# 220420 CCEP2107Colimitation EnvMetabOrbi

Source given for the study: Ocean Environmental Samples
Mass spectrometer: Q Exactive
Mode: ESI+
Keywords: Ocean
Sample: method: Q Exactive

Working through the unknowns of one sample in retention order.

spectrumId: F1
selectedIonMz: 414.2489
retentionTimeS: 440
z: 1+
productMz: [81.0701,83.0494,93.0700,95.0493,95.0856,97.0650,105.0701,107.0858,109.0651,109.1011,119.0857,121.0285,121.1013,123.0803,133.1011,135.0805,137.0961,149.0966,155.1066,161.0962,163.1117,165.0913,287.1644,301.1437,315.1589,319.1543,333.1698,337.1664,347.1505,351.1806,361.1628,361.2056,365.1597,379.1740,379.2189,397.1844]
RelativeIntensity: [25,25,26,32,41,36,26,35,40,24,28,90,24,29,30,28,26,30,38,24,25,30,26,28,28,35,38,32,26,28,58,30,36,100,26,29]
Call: C21H36NO7+; most likely C21H32O7 as [M+NH4]+. No structure assigned. (p = 0.88).
Peak assignments: 351.1806 C19H27O6+; 333.1698 C19H25O5+; 319.1543 C18H23O5+; 315.1589 C19H23O4+; 301.1437 C18H21O4+; 287.1644 C18H23O3+; 165.0913 C10H13O2+; 163.1117 C11H15O+; 161.0962 C11H13O+; 155.1066 C9H15O2+; 149.0966 C10H13O+; 137.0961 C9H13O+; 135.0805 C9H11O+; 133.1011 C10H13+; 123.0803 C8H11O+; 121.1013 C9H13+; 121.0285 C7H5O2+; 119.0857 C9H11+; 109.1011 C8H13+; 109.0651 C7H9O+; 107.0858 C8H11+; 105.0701 C8H9+; 97.0650 C6H9O+; 95.0856 C7H11+; 95.0493 C6H7O+; 93.0700 C7H9+; 83.0494 C5H7O+; 81.0701 C6H9+

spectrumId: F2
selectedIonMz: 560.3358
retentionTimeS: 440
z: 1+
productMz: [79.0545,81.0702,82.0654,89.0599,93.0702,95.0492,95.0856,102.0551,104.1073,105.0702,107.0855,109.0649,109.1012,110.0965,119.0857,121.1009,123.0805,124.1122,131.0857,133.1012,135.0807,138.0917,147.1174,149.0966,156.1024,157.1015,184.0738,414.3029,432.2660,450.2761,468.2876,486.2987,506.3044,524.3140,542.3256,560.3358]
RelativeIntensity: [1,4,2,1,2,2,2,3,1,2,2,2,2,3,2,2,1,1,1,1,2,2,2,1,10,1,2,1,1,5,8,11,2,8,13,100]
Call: Mass differences fit H2O to 542.3256, 2 H2O to 524.3140, 3 H2O to 506.3044. Candidate ion formulas, none certain: C28H51NO8P+, score 0.84. Top candidate: [M+H]+ of C28H50NO8P. Under C28H51NO8P+: peaks explained: 542.3256 C28H49NO7P+, 524.3140 C28H47NO6P+, 506.3044 C28H45NO5P+, 486.2987 C25H45NO6P+, 468.2876 C25H43NO5P+, 450.2761 C25H41NO4P+, 432.2660 C25H39NO3P+, 184.0738 C5H15NO4P+, 157.1015 C12H13+, 156.1024 C8H14NO2+, 149.0966 C10H13O+, 147.1174 C11H15+, 138.0917 C8H12NO+, 135.0807 C9H11O+, 133.1012 C10H13+, 131.0857 C10H11+, 124.1122 C8H14N+, 123.0805 C8H11O+, 121.1009 C9H13+, 119.0857 C9H11+, 110.0965 C7H12N+, 109.1012 C8H13+, 109.0649 C7H9O+, 107.0855 C8H11+, 105.0702 C8H9+, 104.1073 C5H14NO+, 102.0551 C4H8NO2+, 95.0856 C7H11+, 95.0492 C6H7O+, 93.0702 C7H9+, 82.0654 C5H8N+, 81.0702 C6H9+, 79.0545 C6H7+. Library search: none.

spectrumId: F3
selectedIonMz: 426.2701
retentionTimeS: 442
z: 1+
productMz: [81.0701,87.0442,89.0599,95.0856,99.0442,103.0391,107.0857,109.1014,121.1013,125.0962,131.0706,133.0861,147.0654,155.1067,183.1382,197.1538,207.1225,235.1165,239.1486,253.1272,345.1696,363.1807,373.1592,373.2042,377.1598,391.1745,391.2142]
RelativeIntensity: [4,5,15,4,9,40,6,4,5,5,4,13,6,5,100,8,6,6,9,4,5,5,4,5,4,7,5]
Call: C19H40NO9+; most likely C19H36O9 as [M+NH4]+. No structure assigned. (p = 0.74).
Peak assignments: 239.1486 C10H23O6+; 207.1225 C9H19O5+; 197.1538 C12H21O2+; 183.1382 C11H19O2+; 155.1067 C9H15O2+; 147.0654 C6H11O4+; 133.0861 C6H13O3+; 131.0706 C6H11O3+; 125.0962 C8H13O+; 121.1013 C9H13+; 109.1014 C8H13+; 107.0857 C8H11+; 103.0391 C4H7O3+; 99.0442 C5H7O2+; 95.0856 C7H11+; 89.0599 C4H9O2+; 87.0442 C4H7O2+; 81.0701 C6H9+

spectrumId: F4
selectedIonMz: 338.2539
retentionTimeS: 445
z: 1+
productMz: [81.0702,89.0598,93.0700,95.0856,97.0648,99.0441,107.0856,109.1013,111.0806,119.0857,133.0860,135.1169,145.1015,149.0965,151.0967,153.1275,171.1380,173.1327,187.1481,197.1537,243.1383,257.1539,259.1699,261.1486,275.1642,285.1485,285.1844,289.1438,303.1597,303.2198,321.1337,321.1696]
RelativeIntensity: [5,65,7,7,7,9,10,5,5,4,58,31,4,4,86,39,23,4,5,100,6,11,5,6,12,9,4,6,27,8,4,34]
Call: Tentative composition C16H36NO6+. (p = 0.56).
Peak assignments: 173.1327 C13H17+; 171.1380 C10H19O2+; 153.1275 C10H17O+; 151.0967 C6H15O4+; 149.0965 C10H13O+; 145.1015 C11H13+; 135.1169 C10H15+; 133.0860 C6H13O3+; 119.0857 C9H11+; 111.0806 C7H11O+; 109.1013 C8H13+; 107.0856 C8H11+; 99.0441 C5H7O2+; 97.0648 C6H9O+; 95.0856 C7H11+; 93.0700 C7H9+; 89.0598 C4H9O2+; 81.0702 C6H9+

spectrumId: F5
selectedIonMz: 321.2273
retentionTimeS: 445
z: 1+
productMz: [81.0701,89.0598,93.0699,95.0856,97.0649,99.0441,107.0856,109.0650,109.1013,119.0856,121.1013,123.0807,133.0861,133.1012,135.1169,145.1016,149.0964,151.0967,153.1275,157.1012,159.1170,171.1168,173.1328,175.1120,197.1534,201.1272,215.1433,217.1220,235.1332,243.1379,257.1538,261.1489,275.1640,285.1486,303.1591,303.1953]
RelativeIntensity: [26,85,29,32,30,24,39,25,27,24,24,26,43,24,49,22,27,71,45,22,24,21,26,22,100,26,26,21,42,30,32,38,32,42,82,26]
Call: C16H33O6+; most likely C16H32O6 as [M+H]+. No structure assigned. (p = 0.99).
Peak assignments: 175.1120 C12H15O+; 173.1328 C13H17+; 171.1168 C13H15+; 159.1170 C12H15+; 157.1012 C12H13+; 153.1275 C10H17O+; 151.0967 C6H15O4+; 149.0964 C10H13O+; 145.1016 C11H13+; 135.1169 C10H15+; 133.1012 C10H13+; 133.0861 C6H13O3+; 123.0807 C8H11O+; 121.1013 C9H13+; 119.0856 C9H11+; 109.1013 C8H13+; 109.0650 C7H9O+; 107.0856 C8H11+; 99.0441 C5H7O2+; 97.0649 C6H9O+; 95.0856 C7H11+; 93.0699 C7H9+; 89.0598 C4H9O2+; 81.0701 C6H9+

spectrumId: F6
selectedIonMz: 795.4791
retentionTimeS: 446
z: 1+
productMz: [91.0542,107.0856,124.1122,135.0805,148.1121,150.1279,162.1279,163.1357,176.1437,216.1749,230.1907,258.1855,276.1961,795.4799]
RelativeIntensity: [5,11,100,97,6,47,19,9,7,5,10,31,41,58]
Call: Fragments with one fitting formula: 162.1279 C11H16N+, 150.1279 C10H16N+, 148.1121 C10H14N+, 135.0805 C9H11O+, 124.1122 C8H14N+, 107.0856 C8H11+. No confident formula. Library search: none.

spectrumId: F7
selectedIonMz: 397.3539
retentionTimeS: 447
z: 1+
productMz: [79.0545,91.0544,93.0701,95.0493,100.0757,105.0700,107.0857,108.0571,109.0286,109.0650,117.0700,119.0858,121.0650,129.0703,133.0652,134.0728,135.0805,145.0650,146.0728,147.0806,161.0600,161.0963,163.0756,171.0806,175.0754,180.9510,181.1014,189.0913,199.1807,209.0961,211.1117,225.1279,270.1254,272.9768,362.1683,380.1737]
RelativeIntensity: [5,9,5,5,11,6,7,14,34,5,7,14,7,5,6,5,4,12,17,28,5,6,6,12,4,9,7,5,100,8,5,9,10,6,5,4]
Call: The ion at 199.1807 would be the monomer if this is a proton-bound dimer. Fragments with one fitting formula: 121.0650 C8H9O+, 119.0858 C9H11+, 117.0700 C9H9+, 109.0286 C6H5O2+, 107.0857 C8H11+, 105.0700 C8H9+, 100.0757 C5H10NO+, 95.0493 C6H7O+, 91.0544 C7H7+. Candidate ion formulas, none certain: C22H45N4O2+, score 0.27. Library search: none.

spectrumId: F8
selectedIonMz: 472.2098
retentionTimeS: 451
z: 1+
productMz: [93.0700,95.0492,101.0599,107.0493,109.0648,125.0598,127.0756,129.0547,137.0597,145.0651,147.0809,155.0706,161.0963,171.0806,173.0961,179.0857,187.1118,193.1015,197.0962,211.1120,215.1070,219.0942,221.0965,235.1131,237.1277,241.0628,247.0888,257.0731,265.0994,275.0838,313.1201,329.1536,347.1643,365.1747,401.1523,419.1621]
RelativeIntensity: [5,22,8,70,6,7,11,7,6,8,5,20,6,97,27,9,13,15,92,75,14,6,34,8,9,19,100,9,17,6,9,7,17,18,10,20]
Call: Tentative composition C23H35ClNO7+. (p = 0.65).
Peak assignments: 419.1621 C23H28ClO5+; 401.1523 C23H26ClO4+; 365.1747 C20H28ClNO3+•; 347.1643 C20H26ClNO2+•; 313.1201 C16H22ClO4+; 265.0994 C15H18ClO2+; 257.0731 C16H14ClO+; 247.0888 C15H16ClO+; 241.0628 C12H14ClO3+; 237.1277 C17H17O+; 221.0965 C16H13O+; 219.0942 C14H16Cl+; 215.1070 C14H15O2+; 211.1120 C15H15O+; 197.0962 C14H13O+; 193.1015 C15H13+; 187.1118 C13H15O+; 179.0857 C14H11+; 173.0961 C12H13O+; 171.0806 C12H11O+; 161.0963 C11H13O+; 155.0706 C8H11O3+; 147.0809 C10H11O+; 145.0651 C10H9O+; 137.0597 C8H9O2+; 129.0547 C6H9O3+; 127.0756 C7H11O2+; 125.0598 C7H9O2+; 109.0648 C7H9O+; 107.0493 C7H7O+; 101.0599 C5H9O2+; 95.0492 C6H7O+; 93.0700 C7H9+

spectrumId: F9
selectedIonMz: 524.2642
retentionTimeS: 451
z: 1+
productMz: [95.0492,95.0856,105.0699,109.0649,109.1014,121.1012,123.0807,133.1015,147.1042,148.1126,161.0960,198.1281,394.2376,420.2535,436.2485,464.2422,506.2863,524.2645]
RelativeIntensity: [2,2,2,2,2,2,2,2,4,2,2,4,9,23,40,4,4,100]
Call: Tentative composition C30H38NO7+. (p = 0.69).
Peak assignments: 524.2645 precursor; 464.2422 C28H34NO5+; 436.2485 C27H34NO4+; 420.2535 C27H34NO3+; 394.2376 C25H32NO3+; 198.1281 C14H16N+; 161.0960 C11H13O+; 148.1126 C10H14N+; 147.1042 C10H13N+•; 133.1015 C10H13+; 123.0807 C8H11O+; 121.1012 C9H13+; 109.1014 C8H13+; 109.0649 C7H9O+; 105.0699 C8H9+; 95.0856 C7H11+; 95.0492 C6H7O+

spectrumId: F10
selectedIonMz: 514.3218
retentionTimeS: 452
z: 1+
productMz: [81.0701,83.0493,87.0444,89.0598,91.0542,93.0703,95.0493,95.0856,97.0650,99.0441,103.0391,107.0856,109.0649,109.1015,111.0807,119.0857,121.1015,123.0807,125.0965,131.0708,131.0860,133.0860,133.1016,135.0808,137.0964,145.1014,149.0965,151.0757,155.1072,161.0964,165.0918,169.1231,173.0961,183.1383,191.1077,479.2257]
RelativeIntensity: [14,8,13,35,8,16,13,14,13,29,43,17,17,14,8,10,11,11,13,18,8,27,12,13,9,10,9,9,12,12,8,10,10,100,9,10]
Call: C23H48NO11+; most likely C23H44O11 as [M+NH4]+. No structure assigned. A better scan would help confirm this. (p = 0.88).
Peak assignments: 191.1077 C12H15O2+; 183.1383 C11H19O2+; 173.0961 C12H13O+; 169.1231 C10H17O2+; 165.0918 C10H13O2+; 161.0964 C11H13O+; 155.1072 C9H15O2+; 151.0757 C9H11O2+; 149.0965 C10H13O+; 145.1014 C11H13+; 137.0964 C9H13O+; 135.0808 C9H11O+; 133.1016 C10H13+; 133.0860 C6H13O3+; 131.0860 C10H11+; 131.0708 C6H11O3+; 125.0965 C8H13O+; 123.0807 C8H11O+; 121.1015 C9H13+; 119.0857 C9H11+; 111.0807 C7H11O+; 109.1015 C8H13+; 109.0649 C7H9O+; 107.0856 C8H11+; 103.0391 C4H7O3+; 99.0441 C5H7O2+; 97.0650 C6H9O+; 95.0856 C7H11+; 95.0493 C6H7O+; 93.0703 C7H9+; 91.0542 C7H7+; 89.0598 C4H9O2+; 87.0444 C4H7O2+; 83.0493 C5H7O+; 81.0701 C6H9+

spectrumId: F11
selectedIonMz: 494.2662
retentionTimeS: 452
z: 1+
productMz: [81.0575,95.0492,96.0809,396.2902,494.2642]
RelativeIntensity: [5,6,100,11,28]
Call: Mass differences fit H3PO4 to 396.2902. Candidate ion formulas, none certain: C26H41NO6P+, score 0.71. Top candidate: [M+H]+ of C26H40NO6P. Under C26H41NO6P+: fragments: 396.2902 C26H38NO2+, 96.0809 C6H10N+, 95.0492 C6H7O+. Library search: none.

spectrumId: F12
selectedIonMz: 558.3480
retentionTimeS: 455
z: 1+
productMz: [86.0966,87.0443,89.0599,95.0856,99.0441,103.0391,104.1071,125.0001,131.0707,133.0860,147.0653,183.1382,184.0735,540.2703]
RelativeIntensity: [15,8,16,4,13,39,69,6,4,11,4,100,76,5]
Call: Fragments with one fitting formula: 133.0860 C6H13O3+, 104.1071 C5H14NO+, 103.0391 C4H7O3+, 99.0441 C5H7O2+, 89.0599 C4H9O2+, 87.0443 C4H7O2+, 86.0966 C5H12N+. No confident formula. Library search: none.

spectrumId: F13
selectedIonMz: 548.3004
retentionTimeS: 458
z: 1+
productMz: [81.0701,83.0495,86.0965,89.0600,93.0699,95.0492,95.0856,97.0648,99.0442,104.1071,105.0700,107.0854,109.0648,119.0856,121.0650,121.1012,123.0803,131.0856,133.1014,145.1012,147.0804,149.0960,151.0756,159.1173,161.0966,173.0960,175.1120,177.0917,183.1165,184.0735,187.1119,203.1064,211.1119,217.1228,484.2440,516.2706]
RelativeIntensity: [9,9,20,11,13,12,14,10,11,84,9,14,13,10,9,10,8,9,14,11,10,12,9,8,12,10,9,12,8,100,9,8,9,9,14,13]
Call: Fragments with one fitting formula: 159.1173 C12H15+, 151.0756 C9H11O2+, 149.0960 C10H13O+, 145.1012 C11H13+, 133.1014 C10H13+, 131.0856 C10H11+, 123.0803 C8H11O+, 121.1012 C9H13+, 121.0650 C8H9O+, 119.0856 C9H11+, 109.0648 C7H9O+, 107.0854 C8H11+, 105.0700 C8H9+, 104.1071 C5H14NO+, 99.0442 C5H7O2+, 97.0648 C6H9O+, 95.0856 C7H11+, 95.0492 C6H7O+, 93.0699 C7H9+, 89.0600 C4H9O2+, 86.0965 C5H12N+, 83.0495 C5H7O+, 81.0701 C6H9+. Candidate ion formulas, none certain: C33H42NO6+, score 0.29. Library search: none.

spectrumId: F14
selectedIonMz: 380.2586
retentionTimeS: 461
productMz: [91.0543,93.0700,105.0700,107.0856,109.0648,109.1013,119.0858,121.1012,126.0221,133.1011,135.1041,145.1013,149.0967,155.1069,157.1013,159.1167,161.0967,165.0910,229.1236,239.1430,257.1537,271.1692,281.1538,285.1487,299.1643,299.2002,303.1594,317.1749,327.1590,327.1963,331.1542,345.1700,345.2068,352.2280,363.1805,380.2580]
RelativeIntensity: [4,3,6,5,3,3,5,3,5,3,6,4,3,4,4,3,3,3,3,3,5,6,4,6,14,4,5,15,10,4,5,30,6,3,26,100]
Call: Mass differences fit C2H4 to 352.2280. Fragments with one fitting formula: 165.0910 C10H13O2+, 159.1167 C12H15+, 157.1013 C12H13+, 155.1069 C9H15O2+, 145.1013 C11H13+, 133.1011 C10H13+, 121.1012 C9H13+, 119.0858 C9H11+, 109.1013 C8H13+, 109.0648 C7H9O+, 107.0856 C8H11+, 105.0700 C8H9+, 93.0700 C7H9+, 91.0543 C7H7+. No confident formula. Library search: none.

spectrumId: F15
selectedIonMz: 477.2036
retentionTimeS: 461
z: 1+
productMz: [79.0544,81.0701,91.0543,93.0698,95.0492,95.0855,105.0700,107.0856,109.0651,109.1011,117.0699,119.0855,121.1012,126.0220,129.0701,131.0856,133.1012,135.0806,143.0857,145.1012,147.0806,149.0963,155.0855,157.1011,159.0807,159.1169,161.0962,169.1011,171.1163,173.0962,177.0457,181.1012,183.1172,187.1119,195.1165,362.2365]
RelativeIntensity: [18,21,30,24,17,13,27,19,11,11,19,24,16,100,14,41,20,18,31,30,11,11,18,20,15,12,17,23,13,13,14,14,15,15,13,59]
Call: Fragments with one fitting formula: 169.1011 C13H13+, 159.1169 C12H15+, 157.1011 C12H13+, 155.0855 C12H11+, 149.0963 C10H13O+, 145.1012 C11H13+, 143.0857 C11H11+, 135.0806 C9H11O+, 133.1012 C10H13+, 131.0856 C10H11+, 129.0701 C10H9+, 121.1012 C9H13+, 119.0855 C9H11+, 117.0699 C9H9+, 109.1011 C8H13+, 109.0651 C7H9O+, 107.0856 C8H11+, 105.0700 C8H9+, 95.0855 C7H11+, 95.0492 C6H7O+, 93.0698 C7H9+, 91.0543 C7H7+, 81.0701 C6H9+, 79.0544 C6H7+. No confident formula. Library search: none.

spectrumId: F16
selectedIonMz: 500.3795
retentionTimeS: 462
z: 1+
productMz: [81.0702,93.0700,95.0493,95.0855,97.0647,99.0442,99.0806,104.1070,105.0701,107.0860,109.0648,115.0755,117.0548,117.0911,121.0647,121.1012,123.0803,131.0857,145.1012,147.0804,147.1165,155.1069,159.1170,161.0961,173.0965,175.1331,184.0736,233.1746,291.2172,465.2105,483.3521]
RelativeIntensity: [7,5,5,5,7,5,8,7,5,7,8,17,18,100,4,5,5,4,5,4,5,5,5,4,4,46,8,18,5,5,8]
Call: [M+NH4]+ of C24H50O9; best candidate, uncertain: PPG (8), CC(O)COC(C)COC(C)COC(C)COC(C)COC(C)COC(C)COC(C)CO. Class: Organooxygen compounds. (p = 0.70).
Possible structures for C24H50O9 [M+NH4]+ (probability): 70% PPG (8), CC(O)COC(C)COC(C)COC(C)COC(C)COC(C)COC(C)COC(C)CO; 5% OCCCOCCCOCCCOCCCOCCCOCCCOCCCOCCCO; 4% CC(O)COC(C)COC(C)COC(C)COCC(C)OCC(C)OCC(C)OCC(C)O; 21% none of these
Peak assignments: 483.3521 C24H51O9+; 233.1746 C12H25O4+; 175.1331 C9H19O3+; 173.0965 C12H13O+; 161.0961 C11H13O+; 159.1170 C12H15+; 155.1069 C9H15O2+; 147.1165 C11H15+; 147.0804 C10H11O+; 145.1012 C11H13+; 131.0857 C10H11+; 123.0803 C8H11O+; 121.1012 C9H13+; 121.0647 C8H9O+; 117.0911 C6H13O2+; 117.0548 C5H9O3+; 115.0755 C6H11O2+; 109.0648 C7H9O+; 107.0860 C8H11+; 105.0701 C8H9+; 99.0806 C6H11O+; 99.0442 C5H7O2+; 97.0647 C6H9O+; 95.0855 C7H11+; 95.0493 C6H7O+; 93.0700 C7H9+; 81.0702 C6H9+
